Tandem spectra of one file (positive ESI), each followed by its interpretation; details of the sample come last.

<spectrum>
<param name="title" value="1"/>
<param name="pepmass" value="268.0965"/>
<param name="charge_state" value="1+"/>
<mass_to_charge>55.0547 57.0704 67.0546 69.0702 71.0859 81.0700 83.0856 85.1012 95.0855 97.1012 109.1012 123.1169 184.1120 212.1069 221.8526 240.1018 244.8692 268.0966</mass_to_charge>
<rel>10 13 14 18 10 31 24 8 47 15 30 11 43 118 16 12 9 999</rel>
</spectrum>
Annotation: Ion formula probably C16H14NO3+. May be an in-source fragment. Confidence 0.88. Eluted at 2.4 min.
Annotated peaks: 55.0547: C4H7+; 67.0546: C5H7+; 81.0700: C6H9+; 184.1120: C13H14N+; 212.1069: C14H14NO+; 240.1018: C15H14NO2+; 268.0966: C16H14NO3+ (precursor)

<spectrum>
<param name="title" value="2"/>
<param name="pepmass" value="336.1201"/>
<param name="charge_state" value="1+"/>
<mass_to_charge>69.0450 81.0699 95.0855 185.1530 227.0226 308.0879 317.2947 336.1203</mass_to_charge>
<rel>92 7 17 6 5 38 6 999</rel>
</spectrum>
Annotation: Composition C18H19NNaO4+; not identified further. Another ion of the same compound would help confirm this. Eluted at 2.4 min.

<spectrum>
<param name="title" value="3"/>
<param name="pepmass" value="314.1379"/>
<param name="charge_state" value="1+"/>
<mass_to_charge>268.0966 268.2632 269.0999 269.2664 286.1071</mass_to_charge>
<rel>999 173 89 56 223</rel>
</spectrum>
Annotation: Likely Coumarin 314, CCOC(=O)c1cc2cc3c4c(c2oc1=O)CCCN4CCC3 (C18H19NO4, [M+H]+). Likely class: Coumarins and derivatives. Confidence 0.86. Eluted at 2.4 min.
Candidates for C18H19NO4 [M+H]+, with the chance of each: 0.86 Coumarin 314, CCOC(=O)c1cc2cc3c4c(c2oc1=O)CCCN4CCC3; 0.14 something else
Annotated peaks: 268.0966: C16H14NO3+; 286.1071: C16H16NO4+

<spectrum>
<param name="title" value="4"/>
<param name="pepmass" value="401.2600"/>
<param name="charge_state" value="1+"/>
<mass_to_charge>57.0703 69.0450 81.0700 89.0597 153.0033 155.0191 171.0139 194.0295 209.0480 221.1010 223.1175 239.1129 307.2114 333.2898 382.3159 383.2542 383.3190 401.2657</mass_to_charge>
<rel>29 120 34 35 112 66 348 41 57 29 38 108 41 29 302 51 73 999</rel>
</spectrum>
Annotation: Fragments with one fitting formula: 89.0597 C4H9O2+, 81.0700 C6H9+, 69.0450 C3H5N2+, 57.0703 C4H9+. Eluted at 2.4 min.

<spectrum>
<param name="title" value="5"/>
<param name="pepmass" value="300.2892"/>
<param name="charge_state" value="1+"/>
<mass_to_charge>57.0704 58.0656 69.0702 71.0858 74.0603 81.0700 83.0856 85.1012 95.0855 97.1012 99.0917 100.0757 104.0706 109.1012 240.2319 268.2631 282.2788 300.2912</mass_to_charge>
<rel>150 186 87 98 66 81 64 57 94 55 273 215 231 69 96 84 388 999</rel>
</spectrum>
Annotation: C18H38NO2+; most likely C18H37NO2 as [M+H]+. No structure assigned. Confidence 0.85. Eluted at 2.4 min.
Candidates for C18H37NO2 [M+H]+, with the chance of each: 0.06 2-(2-hydroxyethylamino)hexadec-3-en-1-ol, CCCCCCCCCCCCC=CC(CO)NCCO; 0.04 5-hydroxy,3E-sphingosine, CCCCCCCCCCCCCC(O)C=CC(N)CO; 0.90 something else
Annotated peaks: 57.0704: C4H9+; 58.0656: C3H8N+; 69.0702: C5H9+; 71.0858: C5H11+; 74.0603: C3H8NO+; 81.0700: C6H9+; 83.0856: C6H11+; 85.1012: C6H13+; 95.0855: C7H11+; 97.1012: C7H13+; 100.0757: C5H10NO+; 104.0706: C4H10NO2+; 109.1012: C8H13+; 240.2319: C15H30NO+; 268.2631: C17H34NO+; 282.2788: C18H36NO+; 300.2912: C18H38NO2+ (precursor)

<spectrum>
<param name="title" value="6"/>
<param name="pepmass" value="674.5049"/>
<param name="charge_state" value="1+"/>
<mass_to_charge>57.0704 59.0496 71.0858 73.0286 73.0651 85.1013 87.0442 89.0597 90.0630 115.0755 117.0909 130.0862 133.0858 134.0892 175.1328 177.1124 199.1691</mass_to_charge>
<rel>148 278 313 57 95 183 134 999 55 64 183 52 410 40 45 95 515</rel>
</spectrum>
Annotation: Tentatively CCCCCCCCCCCOCCOCCOCCOCCOCCOCCOCCOCCOCCOCCOCCO or a related isomer (C33H68O12, [M+NH4]+). Likely class: Organooxygen compounds. Confidence 0.62. Eluted at 2.5 min.
Candidates for C33H68O12 [M+NH4]+, with the chance of each: 0.62 CCCCCCCCCCCOCCOCCOCCOCCOCCOCCOCCOCCOCCOCCOCCO; 0.38 something else
Annotated peaks: 57.0704: C4H9+; 59.0496: C3H7O+; 71.0858: C5H11+; 73.0286: C3H5O2+; 73.0651: C4H9O+; 85.1013: C6H13+; 87.0442: C4H7O2+; 89.0597: C4H9O2+; 115.0755: C6H11O2+; 117.0909: C6H13O2+; 133.0858: C6H13O3+; 175.1328: C9H19O3+; 177.1124: C8H17O4+; 199.1691: C12H23O2+

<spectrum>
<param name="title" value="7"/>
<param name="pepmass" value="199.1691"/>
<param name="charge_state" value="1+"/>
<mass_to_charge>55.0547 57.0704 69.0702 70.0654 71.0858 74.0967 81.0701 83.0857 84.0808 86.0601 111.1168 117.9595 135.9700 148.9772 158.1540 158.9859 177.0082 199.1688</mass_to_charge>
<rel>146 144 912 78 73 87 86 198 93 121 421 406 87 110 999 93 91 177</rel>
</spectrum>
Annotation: Composition C12H23O2+; not identified further. Confidence 0.99. Eluted at 2.5 min.
Candidates for C12H22O2 [M+H]+, with the chance of each: 0.19 Citronellyl acetate, CC(=O)OCCC(C)CCC=C(C)C; 0.10 Citronellyloxyacetaldehyde, CC(C)=CCCC(C)CCOCC=O; 0.71 something else
Annotated peaks: 55.0547: C4H7+; 57.0704: C4H9+; 69.0702: C5H9+; 71.0858: C5H11+; 81.0701: C6H9+; 83.0857: C6H11+; 111.1168: C8H15+; 199.1688: C12H23O2+ (precursor)

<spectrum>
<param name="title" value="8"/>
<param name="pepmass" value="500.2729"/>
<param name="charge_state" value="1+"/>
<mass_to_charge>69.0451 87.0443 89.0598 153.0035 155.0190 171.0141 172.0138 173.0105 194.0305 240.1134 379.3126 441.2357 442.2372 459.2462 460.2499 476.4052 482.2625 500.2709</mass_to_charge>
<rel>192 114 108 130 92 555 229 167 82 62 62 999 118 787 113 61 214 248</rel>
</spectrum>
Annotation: Mass differences fit H2O to 482.2625. Fragments with one fitting formula: 89.0598 C4H9O2+, 87.0443 C4H7O2+, 69.0451 C3H5N2+. Tentative formulas, best first: C25H39N3NaO6+ 0.46. Eluted at 2.5 min.

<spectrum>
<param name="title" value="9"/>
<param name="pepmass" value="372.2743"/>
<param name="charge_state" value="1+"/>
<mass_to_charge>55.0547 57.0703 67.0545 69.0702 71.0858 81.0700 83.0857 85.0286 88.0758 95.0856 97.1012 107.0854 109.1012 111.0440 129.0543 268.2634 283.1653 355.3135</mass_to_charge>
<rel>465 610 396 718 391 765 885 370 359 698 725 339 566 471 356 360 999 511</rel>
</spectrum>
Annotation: Ion formula probably C20H38NO5+. Confidence 0.81. Eluted at 2.5 min.
Annotated peaks: 55.0547: C4H7+; 57.0703: C4H9+; 67.0545: C5H7+; 69.0702: C5H9+; 71.0858: C5H11+; 81.0700: C6H9+; 83.0857: C6H11+; 85.0286: C4H5O2+; 88.0758: C4H10NO+; 95.0856: C7H11+; 97.1012: C7H13+; 107.0854: C8H11+; 109.1012: C8H13+; 111.0440: C6H7O2+; 129.0543: C6H9O3+; 268.2634: C17H34NO+

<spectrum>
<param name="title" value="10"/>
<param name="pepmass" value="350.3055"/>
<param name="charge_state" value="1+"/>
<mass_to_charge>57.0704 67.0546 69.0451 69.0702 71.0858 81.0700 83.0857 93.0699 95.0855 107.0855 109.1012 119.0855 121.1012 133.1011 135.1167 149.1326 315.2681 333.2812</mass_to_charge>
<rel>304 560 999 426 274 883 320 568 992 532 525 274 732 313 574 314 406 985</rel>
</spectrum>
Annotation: Composition C22H40NO2+; not identified further. Confidence 1.00. Eluted at 2.5 min.
Annotated peaks: 57.0704: C4H9+; 67.0546: C5H7+; 69.0702: C5H9+; 71.0858: C5H11+; 81.0700: C6H9+; 83.0857: C6H11+; 93.0699: C7H9+; 95.0855: C7H11+; 107.0855: C8H11+; 109.1012: C8H13+; 119.0855: C9H11+; 121.1012: C9H13+; 133.1011: C10H13+; 135.1167: C10H15+; 149.1326: C11H17+; 315.2681: C22H35O+

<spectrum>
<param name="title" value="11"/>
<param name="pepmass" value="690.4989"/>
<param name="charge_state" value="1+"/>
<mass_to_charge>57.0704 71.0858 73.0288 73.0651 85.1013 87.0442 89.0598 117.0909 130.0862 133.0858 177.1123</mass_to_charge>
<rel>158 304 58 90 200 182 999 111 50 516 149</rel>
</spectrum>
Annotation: [M+NH4]+ of C33H68O13; best candidate, uncertain: CCCCCCCCCOCCOCCOCCOCCOCCOCCOCCOCCOCCOCCOCCOCCO. Likely class: Organooxygen compounds. Confidence 0.53. Eluted at 2.5 min.
Candidates for C33H68O13 [M+NH4]+, with the chance of each: 0.53 CCCCCCCCCOCCOCCOCCOCCOCCOCCOCCOCCOCCOCCOCCOCCO; 0.47 something else
Annotated peaks: 57.0704: C4H9+; 71.0858: C5H11+; 73.0288: C3H5O2+; 73.0651: C4H9O+; 85.1013: C6H13+; 87.0442: C4H7O2+; 89.0598: C4H9O2+; 117.0909: C6H13O2+; 133.0858: C6H13O3+; 177.1123: C8H17O4+

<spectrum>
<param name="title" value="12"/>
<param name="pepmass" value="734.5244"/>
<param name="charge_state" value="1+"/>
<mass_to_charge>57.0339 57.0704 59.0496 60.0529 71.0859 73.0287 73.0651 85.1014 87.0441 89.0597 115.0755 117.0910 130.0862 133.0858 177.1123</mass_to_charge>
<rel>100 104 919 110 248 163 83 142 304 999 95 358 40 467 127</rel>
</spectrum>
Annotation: Fragments with one fitting formula: 133.0858 C6H13O3+, 117.0910 C6H13O2+, 115.0755 C6H11O2+, 89.0597 C4H9O2+, 87.0441 C4H7O2+, 85.1014 C6H13+, 73.0651 C4H9O+, 73.0287 C3H5O2+, 71.0859 C5H11+, 59.0496 C3H7O+, 57.0704 C4H9+, 57.0339 C3H5O+. Possible markers: 133.0858 (polyethylene glycol unit), 89.0597 (polyethylene glycol unit). Eluted at 2.5 min.

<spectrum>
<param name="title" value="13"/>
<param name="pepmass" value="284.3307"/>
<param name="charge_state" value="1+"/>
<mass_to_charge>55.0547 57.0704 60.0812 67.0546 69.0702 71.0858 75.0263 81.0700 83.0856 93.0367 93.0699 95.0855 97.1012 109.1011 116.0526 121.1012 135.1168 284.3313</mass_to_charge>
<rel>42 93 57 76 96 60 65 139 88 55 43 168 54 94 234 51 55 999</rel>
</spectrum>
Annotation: Fragments with one fitting formula: 83.0856 C6H11+, 81.0700 C6H9+, 71.0858 C5H11+, 69.0702 C5H9+, 67.0546 C5H7+, 60.0812 C3H10N+, 57.0704 C4H9+, 55.0547 C4H7+. Eluted at 2.5 min.

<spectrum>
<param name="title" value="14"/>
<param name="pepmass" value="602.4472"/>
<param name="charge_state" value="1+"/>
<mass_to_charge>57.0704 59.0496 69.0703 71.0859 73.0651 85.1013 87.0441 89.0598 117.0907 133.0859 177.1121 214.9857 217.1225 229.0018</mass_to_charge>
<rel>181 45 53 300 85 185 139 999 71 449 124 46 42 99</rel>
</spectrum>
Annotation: [M+NH4]+ of C29H60O11; best candidate, uncertain: CCCCCCCCCOCCOCCOCCOCCOCCOCCOCCOCCOCCOCCO. Likely class: Organooxygen compounds. Confidence 0.59. Eluted at 2.5 min.
Candidates for C29H60O11 [M+NH4]+, with the chance of each: 0.59 CCCCCCCCCOCCOCCOCCOCCOCCOCCOCCOCCOCCOCCO; 0.41 something else
Annotated peaks: 57.0704: C4H9+; 59.0496: C3H7O+; 69.0703: C5H9+; 71.0859: C5H11+; 73.0651: C4H9O+; 85.1013: C6H13+; 87.0441: C4H7O2+; 89.0598: C4H9O2+; 117.0907: C6H13O2+; 133.0859: C6H13O3+; 177.1121: C8H17O4+; 217.1225: C14H17O2+

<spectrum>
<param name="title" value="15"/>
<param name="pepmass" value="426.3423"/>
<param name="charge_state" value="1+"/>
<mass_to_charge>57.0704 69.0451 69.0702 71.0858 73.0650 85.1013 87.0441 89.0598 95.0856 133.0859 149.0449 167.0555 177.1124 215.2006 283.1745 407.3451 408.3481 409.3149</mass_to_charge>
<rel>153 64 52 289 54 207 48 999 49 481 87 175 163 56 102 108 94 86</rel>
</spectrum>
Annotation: Tentatively CCCCCCCCCOCCOCCOCCOCCOCCOCCO or a related isomer (C21H44O7, [M+NH4]+). Likely class: Organooxygen compounds. Confidence 0.51. Eluted at 2.5 min.
Candidates for C21H44O7 [M+NH4]+, with the chance of each: 0.37 CCCCCCCCCOCCOCCOCCOCCOCCOCCO; 0.04 CC(C)CCCCCCOCCOCCOCCOCCOCCOCCO (in silico); 0.59 something else
Annotated peaks: 57.0704: C4H9+; 69.0702: C5H9+; 71.0858: C5H11+; 73.0650: C4H9O+; 85.1013: C6H13+; 87.0441: C4H7O2+; 89.0598: C4H9O2+; 95.0856: C7H11+; 133.0859: C6H13O3+; 149.0449: C5H9O5+; 167.0555: C5H11O6+; 177.1124: C8H17O4+; 215.2006: C13H27O2+; 283.1745: C12H27O7+; 409.3149: C21H45O7+

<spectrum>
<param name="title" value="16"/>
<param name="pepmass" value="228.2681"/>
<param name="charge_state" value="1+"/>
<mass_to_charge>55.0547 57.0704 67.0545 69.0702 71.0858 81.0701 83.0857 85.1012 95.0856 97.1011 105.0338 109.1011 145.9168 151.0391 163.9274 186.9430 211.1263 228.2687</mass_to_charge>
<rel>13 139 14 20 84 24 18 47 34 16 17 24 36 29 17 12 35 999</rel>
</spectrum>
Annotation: Ion formula probably C15H34N+. Confidence 0.86. Eluted at 2.5 min.
Annotated peaks: 55.0547: C4H7+; 57.0704: C4H9+; 69.0702: C5H9+; 71.0858: C5H11+; 83.0857: C6H11+; 85.1012: C6H13+; 97.1011: C7H13+; 228.2687: C15H34N+ (precursor)

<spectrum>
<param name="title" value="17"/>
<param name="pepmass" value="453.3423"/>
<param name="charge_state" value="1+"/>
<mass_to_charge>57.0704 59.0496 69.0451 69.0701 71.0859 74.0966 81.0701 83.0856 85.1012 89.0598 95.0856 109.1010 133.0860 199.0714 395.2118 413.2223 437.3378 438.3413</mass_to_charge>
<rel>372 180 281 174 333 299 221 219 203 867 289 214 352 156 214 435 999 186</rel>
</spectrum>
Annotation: Fragments with one fitting formula: 133.0860 C6H13O3+, 109.1010 C8H13+, 95.0856 C7H11+, 89.0598 C4H9O2+, 85.1012 C6H13+, 83.0856 C6H11+, 81.0701 C6H9+, 74.0966 C4H12N+, 71.0859 C5H11+, 69.0701 C5H9+, 69.0451 C3H5N2+, 59.0496 C3H7O+, 57.0704 C4H9+. Possible markers: 133.0860 (polyethylene glycol unit), 89.0598 (polyethylene glycol unit). Eluted at 2.5 min.

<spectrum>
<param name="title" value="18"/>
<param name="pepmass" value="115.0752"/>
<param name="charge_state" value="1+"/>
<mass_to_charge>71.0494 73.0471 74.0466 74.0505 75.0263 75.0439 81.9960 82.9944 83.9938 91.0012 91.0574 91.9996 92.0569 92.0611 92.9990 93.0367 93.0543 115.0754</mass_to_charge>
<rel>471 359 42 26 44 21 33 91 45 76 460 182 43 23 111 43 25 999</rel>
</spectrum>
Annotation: C6H11O2+; most likely C6H10O2 as [M+H]+. No structure assigned. Eluted at 2.5 min.

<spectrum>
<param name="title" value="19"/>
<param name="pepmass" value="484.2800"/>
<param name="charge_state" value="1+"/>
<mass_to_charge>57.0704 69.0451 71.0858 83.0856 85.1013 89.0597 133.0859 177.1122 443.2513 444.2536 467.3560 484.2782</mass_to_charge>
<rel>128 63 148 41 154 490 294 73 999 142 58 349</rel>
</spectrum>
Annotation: Fragments with one fitting formula: 133.0859 C6H13O3+, 89.0597 C4H9O2+, 85.1013 C6H13+, 71.0858 C5H11+, 69.0451 C3H5N2+, 57.0704 C4H9+. Possible markers: 133.0859 (polyethylene glycol unit), 89.0597 (polyethylene glycol unit). Eluted at 2.5 min.

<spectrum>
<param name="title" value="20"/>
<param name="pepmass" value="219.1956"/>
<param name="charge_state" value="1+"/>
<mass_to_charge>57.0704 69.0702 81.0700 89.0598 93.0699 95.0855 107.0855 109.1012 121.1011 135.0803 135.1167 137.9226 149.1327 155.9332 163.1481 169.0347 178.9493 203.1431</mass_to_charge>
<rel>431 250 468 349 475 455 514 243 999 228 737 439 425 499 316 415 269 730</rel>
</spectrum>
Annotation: Ion formula probably C12H27O3+. This spectrum alone may not be enough to confirm it. Confidence 0.80. Eluted at 2.5 min.
Annotated peaks: 57.0704: C4H9+; 69.0702: C5H9+; 81.0700: C6H9+; 93.0699: C7H9+; 95.0855: C7H11+; 107.0855: C8H11+; 109.1012: C8H13+; 121.1011: C9H13+; 135.1167: C10H15+; 149.1327: C11H17+

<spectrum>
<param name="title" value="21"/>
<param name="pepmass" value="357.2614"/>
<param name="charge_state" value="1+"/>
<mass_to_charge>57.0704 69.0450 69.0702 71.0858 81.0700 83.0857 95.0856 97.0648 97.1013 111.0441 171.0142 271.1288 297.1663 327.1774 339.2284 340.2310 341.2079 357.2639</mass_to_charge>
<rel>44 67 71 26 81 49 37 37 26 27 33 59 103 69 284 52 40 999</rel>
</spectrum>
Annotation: Fragments with one fitting formula: 111.0441 C6H7O2+, 97.1013 C7H13+, 97.0648 C6H9O+, 95.0856 C7H11+, 83.0857 C6H11+, 81.0700 C6H9+, 71.0858 C5H11+, 69.0702 C5H9+, 69.0450 C3H5N2+, 57.0704 C4H9+. Eluted at 2.5 min.

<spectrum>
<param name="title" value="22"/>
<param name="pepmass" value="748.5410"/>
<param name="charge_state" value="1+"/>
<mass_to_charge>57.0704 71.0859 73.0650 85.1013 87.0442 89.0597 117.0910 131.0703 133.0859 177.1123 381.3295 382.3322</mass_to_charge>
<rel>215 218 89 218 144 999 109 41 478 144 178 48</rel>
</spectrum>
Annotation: Tentatively CCCCCCCCCCOCCOCCOCCOCCOCCOCCOCCOCCOCCOCCOCCOCCOCCO or a related isomer (C36H74O14, [M+NH4]+). Likely class: Organooxygen compounds. Confidence 0.60. Eluted at 2.5 min.
Candidates for C36H74O14 [M+NH4]+, with the chance of each: 0.60 CCCCCCCCCCOCCOCCOCCOCCOCCOCCOCCOCCOCCOCCOCCOCCOCCO; 0.40 something else
Annotated peaks: 57.0704: C4H9+; 71.0859: C5H11+; 73.0650: C4H9O+; 85.1013: C6H13+; 87.0442: C4H7O2+; 89.0597: C4H9O2+; 117.0910: C6H13O2+; 131.0703: C6H11O3+; 133.0859: C6H13O3+; 177.1123: C8H17O4+

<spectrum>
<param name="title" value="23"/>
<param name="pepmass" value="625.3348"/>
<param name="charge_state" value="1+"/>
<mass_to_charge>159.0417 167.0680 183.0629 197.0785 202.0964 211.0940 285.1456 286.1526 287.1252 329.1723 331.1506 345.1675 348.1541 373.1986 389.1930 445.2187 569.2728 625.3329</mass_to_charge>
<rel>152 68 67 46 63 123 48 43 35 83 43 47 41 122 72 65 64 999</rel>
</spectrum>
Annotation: C34H50NaO9+; most likely C34H50O9 as [M+Na]+. No structure assigned. Likely class: Benzene and substituted derivatives. Confidence 0.83. Eluted at 2.5 min.
Annotated peaks: 159.0417: C8H8NaO2+; 167.0680: C7H12NaO3+; 183.0629: C7H12NaO4+; 197.0785: C8H14NaO4+; 202.0964: C11H15NaO2+•; 211.0940: C9H16NaO4+; 285.1456: C16H22NaO3+; 287.1252: C15H20NaO4+; 329.1723: C18H26NaO4+; 331.1506: C17H24NaO5+; 345.1675: C18H26NaO5+; 348.1541: C17H25NaO6+•; 373.1986: C20H30NaO5+; 389.1930: C20H30NaO6+; 445.2187: C23H34NaO7+; 569.2728: C30H42NaO9+; 625.3329: C34H50NaO9+ (precursor)

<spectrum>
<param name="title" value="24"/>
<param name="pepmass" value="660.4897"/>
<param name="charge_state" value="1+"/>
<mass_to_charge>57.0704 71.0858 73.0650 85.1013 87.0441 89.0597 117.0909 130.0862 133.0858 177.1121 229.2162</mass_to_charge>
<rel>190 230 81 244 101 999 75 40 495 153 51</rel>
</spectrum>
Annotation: Tentatively CCCCCCCCCCOCCOCCOCCOCCOCCOCCOCCOCCOCCOCCOCCO or a related isomer (C32H66O12, [M+NH4]+). Likely class: Organooxygen compounds. Confidence 0.61. Eluted at 2.5 min.
Candidates for C32H66O12 [M+NH4]+, with the chance of each: 0.61 CCCCCCCCCCOCCOCCOCCOCCOCCOCCOCCOCCOCCOCCOCCO; 0.39 something else
Annotated peaks: 57.0704: C4H9+; 71.0858: C5H11+; 73.0650: C4H9O+; 85.1013: C6H13+; 87.0441: C4H7O2+; 89.0597: C4H9O2+; 117.0909: C6H13O2+; 133.0858: C6H13O3+; 177.1121: C8H17O4+; 229.2162: C14H29O2+

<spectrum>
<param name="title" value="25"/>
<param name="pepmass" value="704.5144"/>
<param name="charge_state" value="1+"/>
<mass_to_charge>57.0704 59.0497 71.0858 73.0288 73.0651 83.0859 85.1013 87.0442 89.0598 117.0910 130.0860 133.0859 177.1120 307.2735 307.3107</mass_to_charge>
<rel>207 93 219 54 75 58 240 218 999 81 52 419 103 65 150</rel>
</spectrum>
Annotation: Tentatively CCCCCCCCCCOCCOCCOCCOCCOCCOCCOCCOCCOCCOCCOCCOCCO or a related isomer (C34H70O13, [M+NH4]+). Likely class: Organooxygen compounds. Confidence 0.56. Eluted at 2.5 min.
Candidates for C34H70O13 [M+NH4]+, with the chance of each: 0.56 CCCCCCCCCCOCCOCCOCCOCCOCCOCCOCCOCCOCCOCCOCCOCCO; 0.44 something else
Annotated peaks: 57.0704: C4H9+; 59.0497: C3H7O+; 71.0858: C5H11+; 73.0288: C3H5O2+; 73.0651: C4H9O+; 83.0859: C6H11+; 85.1013: C6H13+; 87.0442: C4H7O2+; 89.0598: C4H9O2+; 117.0910: C6H13O2+; 133.0859: C6H13O3+; 177.1120: C8H17O4+

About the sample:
MS platform: Q Exactive
Method: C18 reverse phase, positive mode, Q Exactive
Run type: blank
Dataset: ONR Primary - plasma
